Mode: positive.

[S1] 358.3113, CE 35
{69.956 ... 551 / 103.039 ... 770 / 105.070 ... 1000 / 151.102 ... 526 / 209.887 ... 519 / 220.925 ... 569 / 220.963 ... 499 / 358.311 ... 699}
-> Tentative composition C24H40NO+. A better scan would help confirm this. Much of the strong signal is not assigned to this ion. Elutes at 188 s.

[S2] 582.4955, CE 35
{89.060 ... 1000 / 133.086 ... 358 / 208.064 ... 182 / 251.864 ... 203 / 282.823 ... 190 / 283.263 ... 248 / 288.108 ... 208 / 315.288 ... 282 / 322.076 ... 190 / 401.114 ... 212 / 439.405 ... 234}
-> C31H68NO8+; most likely C31H64O8 as [M+NH4]+. No structure assigned. Elutes at 190 s.

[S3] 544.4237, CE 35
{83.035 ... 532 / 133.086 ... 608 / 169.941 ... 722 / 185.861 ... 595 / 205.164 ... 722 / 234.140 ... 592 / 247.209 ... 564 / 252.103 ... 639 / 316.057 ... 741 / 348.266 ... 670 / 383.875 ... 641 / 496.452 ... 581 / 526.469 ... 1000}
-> Tentative composition C30H58NO7+. A better scan would help confirm this. Elutes at 193 s.

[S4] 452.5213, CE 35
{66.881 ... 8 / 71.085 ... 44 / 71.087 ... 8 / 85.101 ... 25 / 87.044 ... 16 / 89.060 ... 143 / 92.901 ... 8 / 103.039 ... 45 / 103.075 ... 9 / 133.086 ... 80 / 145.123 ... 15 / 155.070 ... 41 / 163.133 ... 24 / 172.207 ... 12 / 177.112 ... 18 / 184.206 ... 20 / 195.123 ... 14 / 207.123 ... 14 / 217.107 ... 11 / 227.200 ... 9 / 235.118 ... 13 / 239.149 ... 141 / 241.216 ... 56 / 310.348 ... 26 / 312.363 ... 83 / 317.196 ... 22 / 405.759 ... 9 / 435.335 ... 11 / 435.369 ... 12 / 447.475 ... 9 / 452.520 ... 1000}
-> Tentative composition C31H66N+. The spectrum may be mixed. Elutes at 193 s.

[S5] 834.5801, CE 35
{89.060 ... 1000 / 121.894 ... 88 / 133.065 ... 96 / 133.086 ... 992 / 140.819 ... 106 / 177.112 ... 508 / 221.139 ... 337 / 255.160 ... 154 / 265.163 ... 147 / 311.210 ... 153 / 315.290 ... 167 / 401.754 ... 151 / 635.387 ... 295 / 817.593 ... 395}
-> Low-mass fragments fit 89.060 C4H9O2+. Often a marker: 89.060 (polyethylene glycol unit); isomers are possible. Elutes at 193 s.

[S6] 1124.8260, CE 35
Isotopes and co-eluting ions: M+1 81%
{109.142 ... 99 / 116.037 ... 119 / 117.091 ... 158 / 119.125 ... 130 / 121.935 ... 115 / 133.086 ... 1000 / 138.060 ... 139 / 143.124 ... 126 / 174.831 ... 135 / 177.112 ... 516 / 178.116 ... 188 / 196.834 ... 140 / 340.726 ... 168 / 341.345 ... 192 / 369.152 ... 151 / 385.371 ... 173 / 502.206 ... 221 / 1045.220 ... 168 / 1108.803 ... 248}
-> Tentatively CCCCCCCCCCCCCCCCCCOCCOCCOCCOCCOCCOCCOCCOCCOCCOCCOCCOCCOCCOCCOCCOCCOCCOCCOCCO or a related isomer (C56H114O20, [M+NH4]+). A better scan would help confirm this. Estimated probability 0.51. Elutes at 193 s.
Peaks:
- m/z 117.091 C6H13O2+
- m/z 177.112 C8H17O4+
- m/z 385.371 C27H47N+•
Structure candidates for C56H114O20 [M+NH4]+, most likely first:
- CCCCCCCCCCCCCCCCCCOCCOCCOCCOCCOCCOCCOCCOCCOCCOCCOCCOCCOCCOCCOCCOCCOCCOCCOCCO 51%
- something else 49%

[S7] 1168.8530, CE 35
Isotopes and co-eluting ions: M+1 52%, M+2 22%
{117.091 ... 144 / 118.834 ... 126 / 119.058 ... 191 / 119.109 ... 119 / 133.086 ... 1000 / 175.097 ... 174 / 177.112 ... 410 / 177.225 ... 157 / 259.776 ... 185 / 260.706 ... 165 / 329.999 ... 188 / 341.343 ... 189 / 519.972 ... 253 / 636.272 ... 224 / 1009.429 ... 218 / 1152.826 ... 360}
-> C58H122NO21+; most likely C58H118O21 as [M+NH4]+. No structure assigned. A better scan would help confirm this. Estimated probability 0.72. Elutes at 194 s.
Peaks:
- m/z 117.091 C6H13O2+
- m/z 175.097 C8H15O4+
- m/z 177.112 C8H17O4+
- m/z 341.343 C22H45O2+
Structure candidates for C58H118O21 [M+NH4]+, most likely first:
- CCCCCCCCCCCCCCCCCCOCCOCCOCCOCCOCCOCCOCCOCCOCCOCCOCCOCCOCCOCCOCCOCCOCCOCCOCCOCCO 23%
- something else 77%

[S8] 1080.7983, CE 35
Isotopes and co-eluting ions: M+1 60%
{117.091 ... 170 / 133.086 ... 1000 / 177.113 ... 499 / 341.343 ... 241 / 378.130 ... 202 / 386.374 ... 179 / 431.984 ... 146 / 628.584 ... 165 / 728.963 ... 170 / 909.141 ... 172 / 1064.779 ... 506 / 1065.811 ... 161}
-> Tentatively CCCCCCCCCCCCCCCCCCOCCOCCOCCOCCOCCOCCOCCOCCOCCOCCOCCOCCOCCOCCOCCOCCOCCOCCO or a related isomer (C54H110O19, [M+NH4]+). Elutes at 196 s.

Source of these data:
Organism or sample type: Homo sapiens
Acquired on: Obitrap ID-X Tribrid
Material: tibial bone
Method: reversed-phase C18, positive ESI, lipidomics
Clinical group: deceased body donor
Decomposition stage: Skeletonised
Time: 219 days post-mortem
Project: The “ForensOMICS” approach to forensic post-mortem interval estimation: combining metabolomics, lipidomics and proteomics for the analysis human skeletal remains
